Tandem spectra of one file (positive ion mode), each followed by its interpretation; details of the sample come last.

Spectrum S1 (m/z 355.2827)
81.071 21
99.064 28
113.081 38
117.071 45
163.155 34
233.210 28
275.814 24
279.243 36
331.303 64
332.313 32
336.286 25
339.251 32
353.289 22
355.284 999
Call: Best ion formula, uncertain: C21H39O4+. This scan alone may not settle the call. Eluted at 7.0 min.

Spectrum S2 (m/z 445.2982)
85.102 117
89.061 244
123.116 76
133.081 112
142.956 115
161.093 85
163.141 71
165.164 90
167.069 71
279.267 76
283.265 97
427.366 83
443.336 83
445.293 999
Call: Low-mass fragments fit 165.164 C12H21+, 123.116 C9H15+, 85.102 C6H13+. Eluted at 7.4 min.

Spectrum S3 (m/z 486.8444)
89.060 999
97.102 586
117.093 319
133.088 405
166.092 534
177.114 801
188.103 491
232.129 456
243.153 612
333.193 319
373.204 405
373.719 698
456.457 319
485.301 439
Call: Low-mass fragments fit 89.060 C4H9O2+. Eluted at 7.4 min.

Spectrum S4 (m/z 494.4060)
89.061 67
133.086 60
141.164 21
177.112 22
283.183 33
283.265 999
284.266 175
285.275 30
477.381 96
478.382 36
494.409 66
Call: Composition C26H56NO7+; not identified further. Much of the strong signal is not assigned to this ion. Eluted at 7.6 min.

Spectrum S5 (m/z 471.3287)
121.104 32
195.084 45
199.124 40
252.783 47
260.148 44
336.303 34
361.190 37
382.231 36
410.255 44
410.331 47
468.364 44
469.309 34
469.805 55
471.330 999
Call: Composition C24H48NaO7+; not identified further. This ion alone may not settle the call. Eluted at 7.3 min.

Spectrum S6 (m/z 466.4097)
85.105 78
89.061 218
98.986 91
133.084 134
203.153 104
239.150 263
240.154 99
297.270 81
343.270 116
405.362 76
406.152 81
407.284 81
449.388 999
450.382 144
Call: Composition C25H56NO6+; not identified further. This scan alone may not settle the call. Eluted at 7.7 min.

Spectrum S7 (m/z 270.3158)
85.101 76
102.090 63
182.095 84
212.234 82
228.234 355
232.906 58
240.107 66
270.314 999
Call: Best ion formula, uncertain: C18H40N+. Eluted at 7.3 min.

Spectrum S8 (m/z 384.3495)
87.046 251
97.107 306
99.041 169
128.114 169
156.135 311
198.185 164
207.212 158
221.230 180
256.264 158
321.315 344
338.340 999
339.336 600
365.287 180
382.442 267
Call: Composition C23H46NO3+; not identified further. This scan alone may not settle the call. Eluted at 7.7 min.

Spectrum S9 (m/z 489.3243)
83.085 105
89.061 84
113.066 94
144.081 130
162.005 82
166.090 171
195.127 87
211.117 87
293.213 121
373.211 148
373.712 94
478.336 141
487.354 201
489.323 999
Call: Low-mass fragments fit 144.081 C10H10N+, 83.085 C6H11+. Eluted at 7.4 min.

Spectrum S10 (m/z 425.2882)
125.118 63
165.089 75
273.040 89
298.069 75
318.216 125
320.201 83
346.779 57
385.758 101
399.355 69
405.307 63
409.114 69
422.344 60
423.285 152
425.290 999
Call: Best ion formula, uncertain: C22H42NaO6+. This scan alone may not settle the call. Eluted at 7.5 min.

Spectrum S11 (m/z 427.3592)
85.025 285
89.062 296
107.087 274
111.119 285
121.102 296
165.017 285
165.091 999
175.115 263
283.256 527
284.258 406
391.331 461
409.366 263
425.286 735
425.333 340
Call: Best ion formula, uncertain: C29H47O2+. This scan alone may not settle the call. Eluted at 7.5 min.

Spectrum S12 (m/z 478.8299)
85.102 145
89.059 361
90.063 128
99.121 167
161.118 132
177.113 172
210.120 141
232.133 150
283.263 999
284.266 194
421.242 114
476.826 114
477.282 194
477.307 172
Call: Low-mass fragments fit 161.118 C8H17O3+, 89.059 C4H9O2+. Eluted at 7.4 min.

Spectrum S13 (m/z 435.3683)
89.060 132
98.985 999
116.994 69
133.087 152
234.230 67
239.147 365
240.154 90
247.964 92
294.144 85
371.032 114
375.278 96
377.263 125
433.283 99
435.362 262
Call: Best ion formula, uncertain: C24H51O6+. Much of the strong signal is not assigned to this ion. Eluted at 7.3 min.

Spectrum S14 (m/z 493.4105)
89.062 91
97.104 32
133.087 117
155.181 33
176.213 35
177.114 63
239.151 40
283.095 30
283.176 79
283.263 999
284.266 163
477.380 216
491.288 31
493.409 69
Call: Best ion formula, uncertain: C27H57O7+. This scan alone may not settle the call. Much of the strong signal is not assigned to this ion. Eluted at 7.6 min.

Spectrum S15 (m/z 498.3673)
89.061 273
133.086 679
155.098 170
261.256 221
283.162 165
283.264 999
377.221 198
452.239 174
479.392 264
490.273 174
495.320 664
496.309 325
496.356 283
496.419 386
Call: No annotation. Eluted at 7.4 min.

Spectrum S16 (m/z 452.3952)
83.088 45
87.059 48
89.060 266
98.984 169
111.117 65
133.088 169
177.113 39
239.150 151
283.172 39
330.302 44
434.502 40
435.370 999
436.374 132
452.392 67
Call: Composition C24H54NO6+; not identified further. This scan alone may not settle the call. Eluted at 7.3 min.

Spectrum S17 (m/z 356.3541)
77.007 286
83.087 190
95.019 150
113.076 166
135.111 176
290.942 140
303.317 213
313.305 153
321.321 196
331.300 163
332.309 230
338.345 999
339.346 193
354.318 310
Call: Composition C22H46NO2+; not identified further. This scan alone may not settle the call. Much of the strong signal is not assigned to this ion. Eluted at 7.1 min.

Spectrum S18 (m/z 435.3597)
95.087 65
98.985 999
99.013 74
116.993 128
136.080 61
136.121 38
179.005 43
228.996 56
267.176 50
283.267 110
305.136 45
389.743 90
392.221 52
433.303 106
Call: [M+H]+ of C24H51O4P; best candidate, uncertain: Tris(2-ethylhexyl)phosphate, CCCCC(CC)COP(=O)(OCC(CC)CCCC)OCC(CC)CCCC. Class: Organic phosphoric acids and derivatives. Eluted at 7.7 min.
Structure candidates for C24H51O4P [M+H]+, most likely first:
  Tris(2-ethylhexyl)phosphate, CCCCC(CC)COP(=O)(OCC(CC)CCCC)OCC(CC)CCCC: 0.65
  dodecyl dihexyl phosphate, CCCCCCCCCCCCOP(=O)(OCCCCCC)OCCCCCC: 0.05
  something else: 0.30

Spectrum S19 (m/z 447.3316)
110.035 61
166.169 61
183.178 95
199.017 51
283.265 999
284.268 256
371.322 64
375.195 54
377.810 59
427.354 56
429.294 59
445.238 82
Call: Best ion formula, uncertain: C24H47O7+. This scan alone may not settle the call. Eluted at 7.5 min.

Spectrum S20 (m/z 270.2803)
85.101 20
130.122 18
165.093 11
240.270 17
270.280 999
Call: Precursor loses CH2O to 240.270. Likely formula C17H35NO ([M+H]+, ion C17H36NO+). Eluted at 7.6 min.
Structure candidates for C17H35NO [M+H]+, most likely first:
  Capsi-amide, CC(=O)NCCCCCCCCCCCCC(C)C: 0.28
  2,2,3-trimethyl-N-(2,4,5,5-tetramethylhexan-2-yl)butanamide, CC(CC(C)(C)NC(=O)C(C)(C)C(C)C)C(C)(C)C: 0.03
  something else: 0.69

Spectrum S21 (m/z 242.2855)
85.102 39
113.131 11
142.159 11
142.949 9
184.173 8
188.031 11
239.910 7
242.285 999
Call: Composition C16H36N+; not identified further. This scan alone may not settle the call. Eluted at 7.0 min.

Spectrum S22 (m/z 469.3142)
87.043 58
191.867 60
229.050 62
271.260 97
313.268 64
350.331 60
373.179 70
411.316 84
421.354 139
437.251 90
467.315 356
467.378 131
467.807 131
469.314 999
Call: Best ion formula, uncertain: C26H45O7+. This scan alone may not settle the call. Eluted at 7.5 min.

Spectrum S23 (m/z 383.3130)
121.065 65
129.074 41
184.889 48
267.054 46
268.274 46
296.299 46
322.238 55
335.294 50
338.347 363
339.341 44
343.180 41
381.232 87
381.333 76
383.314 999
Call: Best ion formula, uncertain: C21H44NaO4+. This ion alone may not settle the call. Eluted at 7.7 min.

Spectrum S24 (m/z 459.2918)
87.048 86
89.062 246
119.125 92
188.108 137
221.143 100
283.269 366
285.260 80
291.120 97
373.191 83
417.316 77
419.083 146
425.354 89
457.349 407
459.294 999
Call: Best ion formula, uncertain: C24H43O8+. This scan alone may not settle the call. Eluted at 7.4 min.

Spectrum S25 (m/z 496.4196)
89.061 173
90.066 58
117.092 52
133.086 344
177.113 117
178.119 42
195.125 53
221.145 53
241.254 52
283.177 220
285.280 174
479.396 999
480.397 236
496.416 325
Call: Likely formula C26H54O7 ([M+NH4]+, ion C26H58NO7+). This scan alone may not settle the call. Eluted at 7.3 min.
Structure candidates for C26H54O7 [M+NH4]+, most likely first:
  3,6,9,12,15,18-Hexaoxadotriacontan-1-ol, CCCCCCCCCCCCCCOCCOCCOCCOCCOCCOCCO: 0.24
  something else: 0.76

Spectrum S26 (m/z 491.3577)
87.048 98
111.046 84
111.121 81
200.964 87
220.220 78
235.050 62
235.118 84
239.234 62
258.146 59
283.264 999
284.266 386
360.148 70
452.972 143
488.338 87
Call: Best ion formula, uncertain: C26H51O8+. Eluted at 7.5 min.
Structure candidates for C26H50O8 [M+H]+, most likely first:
  CCCCCCCCCCCCCCCC(=O)OCCOCCOCCOCCOCC(=O)O: 0.17
  something else: 0.83

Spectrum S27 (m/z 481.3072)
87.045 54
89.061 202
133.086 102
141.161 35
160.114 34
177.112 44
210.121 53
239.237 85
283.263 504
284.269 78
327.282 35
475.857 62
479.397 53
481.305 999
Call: Low-mass fragments fit 87.045 C4H7O2+. Eluted at 7.4 min.

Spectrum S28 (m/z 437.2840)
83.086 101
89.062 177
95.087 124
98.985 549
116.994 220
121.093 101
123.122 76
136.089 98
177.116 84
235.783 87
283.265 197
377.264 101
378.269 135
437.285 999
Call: Precursor loses C2H4O2 to 377.264. Best ion formula, uncertain: C23H42NaO6+. This scan alone may not settle the call. Eluted at 7.4 min.

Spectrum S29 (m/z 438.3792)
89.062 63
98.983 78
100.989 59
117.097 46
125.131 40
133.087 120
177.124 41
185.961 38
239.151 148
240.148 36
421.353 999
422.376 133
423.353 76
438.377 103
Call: Precursor loses NH3 to 421.353. Best ion formula, uncertain: C23H52NO6+. This ion alone may not settle the call. Eluted at 7.0 min.

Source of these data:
Sample origin: Homo sapiens
Instrument: maXis
Study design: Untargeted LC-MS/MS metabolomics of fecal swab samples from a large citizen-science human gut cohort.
Clinical group: unhealthy (not otherwise specified)
Material: feces
Extract: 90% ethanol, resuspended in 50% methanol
Title: AmericanGut3K dataset
MassIVE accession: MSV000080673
